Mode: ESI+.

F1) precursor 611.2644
(126.0216) 11 | (208.0648) 11 C7H14NO4S+ | (227.1440) 10 C16H19O+ | (319.2401) 10 | (335.2366) 9 | (337.2521) 40 | (338.2545) 6 | (460.2502) 9 | (462.2656) 100 | (463.2688) 18 | (478.2625) 14 C22H40NO10+ | (479.2629) 7 | (480.2750) 19 | (498.2879) 7
ID: Ion C26H47N2O10S2+, likely [M+NH4]+ of C26H43NO10S2; structure open. A better scan would help confirm this. Confidence 0.77. It comes off at 123 s.

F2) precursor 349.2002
(110.0621) 34 | (119.0854) 35 C9H11+ | (133.1027) 34 C10H13+ | (143.0839) 34 | (145.1018) 34 C11H13+ | (147.0816) 35 C10H11O+ | (147.1174) 32 C11H15+ | (171.1161) 46 C13H15+ | (173.1334) 52 C13H17+ | (183.1162) 36 C14H15+ | (199.1166) 32 | (225.1630) 54 C17H21+ | (285.1847) 38 C19H25O2+ | (331.1893) 100 C20H27O4+
ID: [M+H]+ of C20H28O5; best candidate, uncertain: CC1C(O)CC23COC(=O)C2=CCCC3C1(C)CCC1COC(=O)C1. Confidence 0.55. It comes off at 129 s.
Possible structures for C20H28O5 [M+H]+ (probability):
CC1C(O)CC23COC(=O)C2=CCCC3C1(C)CCC1COC(=O)C1 (0.55)
something else (0.45)

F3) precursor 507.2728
(107.0867) 22 C8H11+ | (126.0219) 60 C2H8NO3S+ | (133.1016) 20 C10H13+ | (137.0965) 20 C9H13O+ | (144.1036) 40 | (175.1484) 26 C13H19+ | (180.1031) 34 C10H14NO2+ | (185.1322) 28 C14H17+ | (203.1436) 39 C14H19O+ | (221.1551) 69 C14H21O2+ | (222.1555) 25 | (379.1277) 37 C15H25NO8S+• | (382.2578) 100 C21H36NO5+ | (507.2709) 93 C23H43N2O8S+ precursor
ID: Tentative composition C23H43N2O8S+. Confidence 0.69. It comes off at 130 s.
Possible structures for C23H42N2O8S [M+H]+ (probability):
C[N+](C)(C)CC(CC(=O)[O-])OC(=O)CCCCCCCC=CCCCC(=O)NCCS(=O)(=O)O (in silico) (0.18)
something else (0.82)

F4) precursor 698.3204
(180.1029) 4 C10H14NO2+ | (283.1471) 4 | (285.1613) 4 | (301.1533) 9 | (303.1689) 6 | (408.1578) 9 | (450.1690) 100 | (451.1731) 38 | (452.1665) 8 C24H26N3O4S+ | (573.2350) 23 | (574.2429) 20 | (575.2465) 9 | (576.2492) 4 | (698.3187) 54 C35H48N5O8S+ precursor
ID: Ion C35H48N5O8S+, likely [M+H]+ of C35H47N5O8S; structure open. Confidence 0.74. It comes off at 131 s.
Possible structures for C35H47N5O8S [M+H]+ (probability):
C=CC1=C(C)C(Cc2[nH]c(Cc3[nH]c(CC4NC(=O)C(CC)=C4C)c(C)c3CCC(=O)O)c(CCC(=O)NCCS(=O)(=O)O)c2C)NC1=O (in silico) (0.15)
something else (0.85)

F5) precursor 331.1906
(107.0866) 19 C8H11+ | (147.0807) 100 C10H11O+ | (148.0848) 17 | (155.0864) 22 C12H11+ | (157.1026) 18 C12H13+ | (161.0945) 22 | (169.1034) 21 | (173.0951) 20 C12H13O+ | (183.1169) 23 C14H15+ | (197.1332) 17 C15H17+ | (209.1320) 17 C16H17+ | (211.1108) 23 C15H15O+ | (213.1254) 17 | (267.1747) 17 C19H23O+
ID: Ion C20H27O4+, likely [M+H]+ of C20H26O4; structure open. Confidence 0.77. It comes off at 131 s.

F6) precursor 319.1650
(107.0469) 16 | (108.0791) 17 | (132.0808) 9 C9H10N+ | (134.0601) 29 C8H8NO+ | (135.0700) 9 | (136.0754) 21 C8H10NO+ | (148.0762) 100 C9H10NO+ | (149.0814) 18 | (150.0900) 12 | (166.0866) 45 C9H12NO2+ | (167.0872) 8 | (168.0959) 8 | (176.0705) 15 C10H10NO2+ | (194.0823) 46 C10H12NO3+
ID: Tentative composition C17H23N2O4+. Confidence 0.88. It comes off at 131 s.

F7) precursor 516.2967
(107.0858) 25 C8H11+ | (126.0231) 100 C2H8NO3S+ | (147.1174) 23 C11H15+ | (159.1189) 32 | (161.1309) 30 | (175.1474) 36 C13H19+ | (177.1260) 23 | (203.1791) 23 C15H23+ | (208.0654) 31 C7H14NO4S+ | (209.1318) 33 C16H17+ | (337.2527) 58 C24H33O+ | (353.2460) 29 C24H33O2+ | (462.2640) 42 | (463.2649) 29
ID: Likely taurohyocholic acid, CC(CCC(=O)NCCS(=O)(=O)O)C1CCC2C3C(O)C(O)C4CC(O)CCC4(C)C3CCC12C or a close isomer (C26H45NO7S, [M+H]+). Class: Steroids and steroid derivatives. Confidence 0.73. It comes off at 132 s.
Possible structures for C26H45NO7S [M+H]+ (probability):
taurohyocholic acid, CC(CCC(=O)NCCS(=O)(=O)O)C1CCC2C3C(O)C(O)C4CC(O)CCC4(C)C3CCC12C (0.26)
CC(CCC(=O)NCCS(=O)(=O)O)C1CCC2C3(O)CCC4CC(O)CCC4(C)C3CC(O)C12C (0.07)
CC(CCC(=O)NCCS(=O)(=O)O)C1CCC2(O)C3C(O)CC4CC(O)CCC4(C)C3CCC12C (0.05)
something else (0.62)

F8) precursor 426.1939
(120.0815) 13 C8H10N+ | (145.1010) 18 C11H13+ | (149.0987) 14 C7H17OS+ | (157.1032) 10 | (165.0912) 100 C10H13O2+ | (166.0929) 11 | (177.0914) 11 C11H13O2+ | (185.1292) 13 | (189.0925) 13 C12H13O2+ | (191.1072) 12 C12H15O2+ | (203.1071) 32 C13H15O2+ | (217.1239) 10 C14H17O2+ | (283.1686) 10 C19H23O2+ | (301.1796) 13 C19H25O3+
ID: Tentative composition C21H32NO6S+. Confidence 0.52. It comes off at 132 s.

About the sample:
Source: Mus musculus
Mass spectrometer: impact
Genotype: ApoE knockout
Material: feces
Dataset: ApoE-Knockout Mice Hypoxia Antibiotics
